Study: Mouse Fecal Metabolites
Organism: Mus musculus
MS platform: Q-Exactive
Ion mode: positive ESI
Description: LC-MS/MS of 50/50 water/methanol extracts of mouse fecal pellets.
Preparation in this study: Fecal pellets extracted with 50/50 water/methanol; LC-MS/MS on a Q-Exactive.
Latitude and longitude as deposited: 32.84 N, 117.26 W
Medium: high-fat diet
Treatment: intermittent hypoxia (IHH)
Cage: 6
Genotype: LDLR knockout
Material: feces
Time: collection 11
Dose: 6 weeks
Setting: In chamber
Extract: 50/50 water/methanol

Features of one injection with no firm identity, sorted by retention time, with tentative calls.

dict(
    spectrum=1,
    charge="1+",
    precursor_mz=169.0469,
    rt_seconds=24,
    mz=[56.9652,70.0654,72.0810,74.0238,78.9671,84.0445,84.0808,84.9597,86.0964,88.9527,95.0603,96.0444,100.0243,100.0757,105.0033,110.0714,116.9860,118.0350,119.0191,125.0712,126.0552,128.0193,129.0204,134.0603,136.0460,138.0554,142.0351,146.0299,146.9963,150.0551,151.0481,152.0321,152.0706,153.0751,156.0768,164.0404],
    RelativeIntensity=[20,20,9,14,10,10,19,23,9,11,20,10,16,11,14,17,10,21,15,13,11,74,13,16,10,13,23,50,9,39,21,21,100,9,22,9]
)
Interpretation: Precursor loses HCN to 142.0351. By mass alone: 95.0603 C5H7N2+, 74.0238 C2H4NO2+.

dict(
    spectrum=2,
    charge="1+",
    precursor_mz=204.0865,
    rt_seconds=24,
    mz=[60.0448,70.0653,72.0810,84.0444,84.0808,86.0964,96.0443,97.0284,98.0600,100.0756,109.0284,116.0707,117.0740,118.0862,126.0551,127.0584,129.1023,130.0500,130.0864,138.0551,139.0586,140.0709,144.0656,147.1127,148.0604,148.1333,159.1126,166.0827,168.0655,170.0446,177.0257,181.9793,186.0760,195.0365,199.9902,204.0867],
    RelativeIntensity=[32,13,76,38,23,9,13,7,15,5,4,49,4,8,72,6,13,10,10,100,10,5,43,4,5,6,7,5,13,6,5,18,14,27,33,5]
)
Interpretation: Likely N-acetylglucosamine, CC(=O)NC1C(O)OC(CO)C(O)C1O or a close isomer (C8H15NO6, [M+H-H2O]+). Estimated probability 0.73.
Chance of each structure for C8H15NO6 [M+H-H2O]+: N-acetylglucosamine, CC(=O)NC1C(O)OC(CO)C(O)C1O (0.42); N-Acetyl-D-Mannosamine, CC(=O)NC(C=O)C(O)C(O)C(O)CO (0.05); CC(=O)NC1C(O)C(O)OC(CO)C1O (0.04); something else (0.49)
Assigned peaks: 60.0448: C2H6NO+; 70.0653: C4H8N+; 72.0810: C4H10N+; 84.0444: C4H6NO+; 84.0808: C5H10N+; 86.0964: C5H12N+; 96.0443: C5H6NO+; 97.0284: C5H5O2+; 98.0600: C5H8NO+; 100.0756: C5H10NO+; 109.0284: C6H5O2+; 116.0707: C5H10NO2+; 118.0862: C5H12NO2+; 126.0551: C6H8NO2+; 130.0500: C5H8NO3+; 130.0864: C6H12NO2+; 138.0551: C7H8NO2+; 140.0709: C7H10NO2+; 144.0656: C6H10NO3+; 148.0604: C5H10NO4+; 168.0655: C8H10NO3+; 170.0446: C7H8NO4+; 186.0760: C8H12NO4+; 204.0867: C8H14NO5+ (precursor)

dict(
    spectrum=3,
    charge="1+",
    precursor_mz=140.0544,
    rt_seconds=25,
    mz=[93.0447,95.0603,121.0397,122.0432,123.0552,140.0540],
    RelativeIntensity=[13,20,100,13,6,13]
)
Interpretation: [M+H]+ of C6H6N2O2; best candidate, uncertain: Urocanic acid, O=C(O)C=Cc1cnc[nH]1. The selected precursor is its M+1 isotope peak. Estimated probability 0.58.

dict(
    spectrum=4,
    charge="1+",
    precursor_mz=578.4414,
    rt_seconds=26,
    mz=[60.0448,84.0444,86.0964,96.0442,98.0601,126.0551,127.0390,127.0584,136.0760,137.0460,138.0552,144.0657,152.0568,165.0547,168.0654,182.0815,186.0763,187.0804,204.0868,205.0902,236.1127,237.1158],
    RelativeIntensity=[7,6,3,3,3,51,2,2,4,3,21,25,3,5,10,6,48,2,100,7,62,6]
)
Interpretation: Tentative formulas, best first: C34H60NO6+ 0.63. Assuming C34H60NO6+: assigned ions: 236.1127 C9H18NO6+, 204.0868 C8H14NO5+, 186.0763 C8H12NO4+, 182.0815 C9H12NO3+, 168.0654 C8H10NO3+, 165.0547 C9H9O3+.

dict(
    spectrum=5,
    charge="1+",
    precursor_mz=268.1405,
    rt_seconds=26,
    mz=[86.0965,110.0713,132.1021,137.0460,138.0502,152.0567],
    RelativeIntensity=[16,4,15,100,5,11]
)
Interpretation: Ion formula probably C10H22NO7+. This ion alone may not settle the call.

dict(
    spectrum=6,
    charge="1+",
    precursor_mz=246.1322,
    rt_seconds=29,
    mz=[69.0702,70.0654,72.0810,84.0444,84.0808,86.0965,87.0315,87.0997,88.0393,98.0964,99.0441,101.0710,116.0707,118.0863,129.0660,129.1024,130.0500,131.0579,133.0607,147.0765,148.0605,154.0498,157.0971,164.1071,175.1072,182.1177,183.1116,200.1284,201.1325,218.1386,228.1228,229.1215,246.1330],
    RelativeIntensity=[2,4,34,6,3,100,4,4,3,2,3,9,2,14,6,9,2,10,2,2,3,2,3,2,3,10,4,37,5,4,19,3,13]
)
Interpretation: Likely formula C11H19NO5 ([M+H]+, ion C11H20NO5+). Estimated probability 0.86.
Assigned peaks: 70.0654: C4H8N+; 72.0810: C4H10N+; 84.0444: C4H6NO+; 86.0965: C5H12N+; 118.0863: C5H12NO2+; 182.1177: C10H16NO2+; 200.1284: C10H18NO3+; 218.1386: C10H20NO4+; 228.1228: C11H18NO4+; 246.1330: C11H20NO5+ (precursor)

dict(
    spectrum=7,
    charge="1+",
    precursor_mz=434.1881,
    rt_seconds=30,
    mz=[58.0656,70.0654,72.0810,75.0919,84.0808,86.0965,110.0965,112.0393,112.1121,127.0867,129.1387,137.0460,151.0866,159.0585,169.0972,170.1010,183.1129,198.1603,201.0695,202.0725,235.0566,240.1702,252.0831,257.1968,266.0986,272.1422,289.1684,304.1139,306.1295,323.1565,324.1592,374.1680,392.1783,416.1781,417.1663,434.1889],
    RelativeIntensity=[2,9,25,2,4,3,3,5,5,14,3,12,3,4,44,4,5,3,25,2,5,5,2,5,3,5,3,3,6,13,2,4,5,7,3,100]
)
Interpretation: Likely formula C17H31N5O4S2 ([M+H]+, ion C17H32N5O4S2+). Class: Carboxylic acids and derivatives. Estimated probability 0.87.
Assigned peaks: 58.0656: C3H8N+; 70.0654: C4H8N+; 72.0810: C4H10N+; 75.0919: C3H11N2+; 84.0808: C5H10N+; 86.0965: C5H12N+; 110.0965: C7H12N+; 112.0393: C5H6NO2+; 112.1121: C7H14N+; 127.0867: C6H11N2O+; 129.1387: C7H17N2+; 151.0866: C8H11N2O+; 159.0585: C6H11N2OS+; 169.0972: C8H13N2O2+; 183.1129: C9H15N2O2+; 198.1603: C10H20N3O+; 240.1702: C12H22N3O2+; 257.1968: C12H25N4O2+; 266.0986: C9H20N3O2S2+; 272.1422: C12H22N3O2S+; 289.1684: C12H25N4O2S+; 304.1139: C12H22N3O2S2+; 306.1295: C12H24N3O2S2+; 323.1565: C12H27N4O2S2+; 374.1680: C15H28N5O2S2+; 392.1783: C15H30N5O3S2+; 416.1781: C17H30N5O3S2+; 434.1889: C17H32N5O4S2+ (precursor)

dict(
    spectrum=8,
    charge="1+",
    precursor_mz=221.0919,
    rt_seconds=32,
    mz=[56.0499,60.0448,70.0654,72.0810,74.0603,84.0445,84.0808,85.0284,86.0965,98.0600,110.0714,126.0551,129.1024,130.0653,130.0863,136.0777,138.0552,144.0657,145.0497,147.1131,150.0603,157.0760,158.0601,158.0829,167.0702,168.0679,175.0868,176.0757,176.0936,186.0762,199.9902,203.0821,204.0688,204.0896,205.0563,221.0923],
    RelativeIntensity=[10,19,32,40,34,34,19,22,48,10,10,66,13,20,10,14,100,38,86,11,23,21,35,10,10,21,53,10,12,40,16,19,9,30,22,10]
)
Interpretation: Likely formula C11H12N2O3 ([M+H]+, ion C11H13N2O3+). A better scan would help confirm this. Estimated probability 0.72.
Assigned peaks: 56.0499: C3H6N+; 60.0448: C2H6NO+; 70.0654: C4H8N+; 74.0603: C3H8NO+; 84.0445: C4H6NO+; 84.0808: C5H10N+; 85.0284: C4H5O2+; 98.0600: C5H8NO+; 126.0551: C6H8NO2+; 130.0653: C9H8N+; 138.0552: C7H8NO2+; 144.0657: C6H10NO3+; 157.0760: C10H9N2+; 158.0601: C10H8NO+; 158.0829: C10H10N2+•; 167.0702: C9H11O3+; 168.0679: C11H8N2+•; 175.0868: C10H11N2O+; 176.0936: C10H12N2O+•; 203.0821: C11H11N2O2+; 204.0896: C11H12N2O2+•; 221.0923: C11H13N2O3+ (precursor)

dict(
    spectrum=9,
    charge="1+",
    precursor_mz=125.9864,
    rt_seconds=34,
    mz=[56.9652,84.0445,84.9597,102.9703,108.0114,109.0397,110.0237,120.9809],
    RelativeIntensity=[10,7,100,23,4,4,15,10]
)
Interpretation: Likely calcium adduct ion: CaC3H4NO2+. Estimated probability 0.65.

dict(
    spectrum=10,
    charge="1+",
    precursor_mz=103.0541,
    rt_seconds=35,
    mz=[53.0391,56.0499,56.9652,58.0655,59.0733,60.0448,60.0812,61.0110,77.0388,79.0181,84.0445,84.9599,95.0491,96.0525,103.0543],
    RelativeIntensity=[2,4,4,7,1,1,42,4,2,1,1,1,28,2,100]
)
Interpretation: Composition C8H7+; not identified further. A better scan would help confirm this.

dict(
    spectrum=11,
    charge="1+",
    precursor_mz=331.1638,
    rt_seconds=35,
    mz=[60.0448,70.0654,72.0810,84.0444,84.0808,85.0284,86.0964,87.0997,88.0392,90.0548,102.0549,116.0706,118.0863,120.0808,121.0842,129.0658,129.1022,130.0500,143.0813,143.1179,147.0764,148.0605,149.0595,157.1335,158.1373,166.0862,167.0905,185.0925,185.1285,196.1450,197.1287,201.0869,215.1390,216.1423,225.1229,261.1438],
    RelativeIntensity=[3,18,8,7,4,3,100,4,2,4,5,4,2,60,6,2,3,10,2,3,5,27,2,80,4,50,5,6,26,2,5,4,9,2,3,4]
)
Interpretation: Ion formula probably C18H23N2O4+. Class: Carboxylic acids and derivatives. Estimated probability 0.68.
Assigned peaks: 70.0654: C4H8N+; 72.0810: C4H10N+; 84.0444: C4H6NO+; 86.0964: C5H12N+; 90.0548: C3H8NO2+; 102.0549: C4H8NO2+; 116.0706: C5H10NO2+; 120.0808: C8H10N+; 130.0500: C5H8NO3+; 147.0764: C5H11N2O3+; 148.0605: C5H10NO4+; 157.1335: C8H17N2O+; 166.0862: C9H12NO2+; 185.0925: C8H13N2O3+; 185.1285: C9H17N2O2+; 197.1287: C10H17N2O2+; 215.1390: C10H19N2O3+

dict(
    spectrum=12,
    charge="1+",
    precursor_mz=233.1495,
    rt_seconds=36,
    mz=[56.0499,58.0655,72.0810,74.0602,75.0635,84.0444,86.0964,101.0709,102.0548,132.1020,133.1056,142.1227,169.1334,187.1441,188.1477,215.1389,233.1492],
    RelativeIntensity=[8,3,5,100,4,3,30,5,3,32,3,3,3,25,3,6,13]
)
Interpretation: Likely formula C10H20N2O4 ([M+H]+, ion C10H21N2O4+). Class: Carboxylic acids and derivatives. Estimated probability 0.98.
Chance of each structure for C10H20N2O4 [M+H]+: Threonylleucine, CC(C)CC(NC(=O)C(N)C(C)O)C(=O)O (0.30); Thr-Ile, CCC(C)C(NC(=O)C(N)C(C)O)C(=O)O (0.10); something else (0.60)
Assigned peaks: 56.0499: C3H6N+; 72.0810: C4H10N+; 74.0602: C3H8NO+; 86.0964: C5H12N+; 101.0709: C4H9N2O+; 132.1020: C6H14NO2+; 187.1441: C9H19N2O2+; 215.1389: C10H19N2O3+; 233.1492: C10H21N2O4+ (precursor)

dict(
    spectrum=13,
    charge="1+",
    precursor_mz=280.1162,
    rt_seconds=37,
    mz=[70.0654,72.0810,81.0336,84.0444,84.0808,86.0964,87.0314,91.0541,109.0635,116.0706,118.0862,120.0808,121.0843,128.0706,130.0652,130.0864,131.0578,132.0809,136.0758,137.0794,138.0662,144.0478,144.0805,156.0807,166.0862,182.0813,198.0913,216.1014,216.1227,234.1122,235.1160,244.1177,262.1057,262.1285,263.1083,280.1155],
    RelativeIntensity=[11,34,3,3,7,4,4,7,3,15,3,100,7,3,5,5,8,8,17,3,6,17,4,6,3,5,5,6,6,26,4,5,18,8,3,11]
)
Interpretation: Ion formula probably C14H18NO5+. Estimated probability 0.74.
Assigned peaks: 70.0654: C4H8N+; 72.0810: C4H10N+; 84.0808: C5H10N+; 91.0541: C7H7+; 116.0706: C5H10NO2+; 120.0808: C8H10N+; 130.0652: C9H8N+; 130.0864: C6H12NO2+; 132.0809: C9H10N+; 136.0758: C8H10NO+; 156.0807: C11H10N+; 182.0813: C9H12NO3+; 198.0913: C13H12NO+; 216.1014: C13H14NO2+; 234.1122: C13H16NO3+; 262.1057: C14H16NO4+; 280.1155: C14H18NO5+ (precursor)

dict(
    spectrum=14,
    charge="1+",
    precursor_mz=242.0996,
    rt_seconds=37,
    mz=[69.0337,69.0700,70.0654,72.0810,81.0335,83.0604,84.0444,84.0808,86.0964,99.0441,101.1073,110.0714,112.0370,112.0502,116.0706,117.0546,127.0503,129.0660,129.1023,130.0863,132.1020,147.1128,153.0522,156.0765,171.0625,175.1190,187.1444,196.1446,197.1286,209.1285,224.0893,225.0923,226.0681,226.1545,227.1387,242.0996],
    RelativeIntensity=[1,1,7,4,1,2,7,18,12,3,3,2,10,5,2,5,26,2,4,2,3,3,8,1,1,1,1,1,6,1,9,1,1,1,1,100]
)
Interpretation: Composition C9H17NNaO5+; not identified further. Estimated probability 0.90.
Assigned peaks: 69.0337: C4H5O+; 70.0654: C4H8N+; 72.0810: C4H10N+; 81.0335: C5H5O+; 84.0444: C4H6NO+; 84.0808: C5H10N+; 86.0964: C5H12N+; 99.0441: C5H7O2+; 112.0370: C3H7NNaO2+; 116.0706: C5H10NO2+; 117.0546: C5H9O3+; 130.0863: C6H12NO2+; 132.1020: C6H14NO2+; 153.0522: C6H10NaO3+; 224.0893: C9H15NNaO4+; 226.0681: C8H13NNaO5+; 242.0996: C9H17NNaO5+ (precursor)

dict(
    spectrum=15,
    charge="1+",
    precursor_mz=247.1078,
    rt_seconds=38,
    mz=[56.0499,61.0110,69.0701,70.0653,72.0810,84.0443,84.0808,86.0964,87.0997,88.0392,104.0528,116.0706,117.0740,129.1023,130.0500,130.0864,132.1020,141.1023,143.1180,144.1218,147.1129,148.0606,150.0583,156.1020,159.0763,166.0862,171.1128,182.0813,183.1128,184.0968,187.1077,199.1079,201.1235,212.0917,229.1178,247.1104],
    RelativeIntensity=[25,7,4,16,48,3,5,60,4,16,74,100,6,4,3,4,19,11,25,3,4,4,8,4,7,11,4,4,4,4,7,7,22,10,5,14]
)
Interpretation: By mass alone: 88.0392 C3H6NO2+, 72.0810 C4H10N+, 70.0653 C4H8N+, 56.0499 C3H6N+. Commonly read as 70.0653 (proline immonium), though other structures fit.
